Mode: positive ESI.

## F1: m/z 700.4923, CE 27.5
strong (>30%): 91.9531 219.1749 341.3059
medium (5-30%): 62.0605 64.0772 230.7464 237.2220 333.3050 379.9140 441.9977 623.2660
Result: Tentatively the lipid PC 30:3 (C38H70NO8P, [M+H]+). This scan alone may not settle the call. (p = 0.66). Observed at 5.5 min.
Annotated peaks: m/z 62.0605 C2H8NO+ | m/z 219.1749 C15H23O+ | m/z 237.2220 C16H29O+ | m/z 333.3050 C22H39NO+• | m/z 341.3059 C21H41O3+

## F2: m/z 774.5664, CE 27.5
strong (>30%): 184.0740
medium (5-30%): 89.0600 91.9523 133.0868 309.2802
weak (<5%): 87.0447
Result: Best ion formula, uncertain: C42H81NO9P+. (p = 0.71). Observed at 5.5 min.
Annotated peaks: m/z 184.0740 C5H15NO4P+ | m/z 309.2802 C20H37O2+

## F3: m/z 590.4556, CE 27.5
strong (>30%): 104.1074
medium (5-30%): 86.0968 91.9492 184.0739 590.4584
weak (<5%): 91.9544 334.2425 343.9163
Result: Tentatively the lipid LPC O-24:2 (C32H64NO6P, [M+H]+). (p = 0.65). Observed at 5.5 min.
Annotated peaks: m/z 86.0968 C5H12N+ | m/z 104.1074 C5H14NO+ | m/z 184.0739 C5H15NO4P+ | m/z 590.4584 C32H65NO6P+ (precursor)

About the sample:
Sample origin: Mus musculus
MS platform: Thermo Q Exactive Orbitrap
Material: blood plasma
Treatment: vehicle
Medium: high-fat diet
Sample metadata: chromatography: Reversed phase; Thermo Acclaim C30 (150 x 2.1mm,3um); sample source: Plasma; diet: HFD
Dataset: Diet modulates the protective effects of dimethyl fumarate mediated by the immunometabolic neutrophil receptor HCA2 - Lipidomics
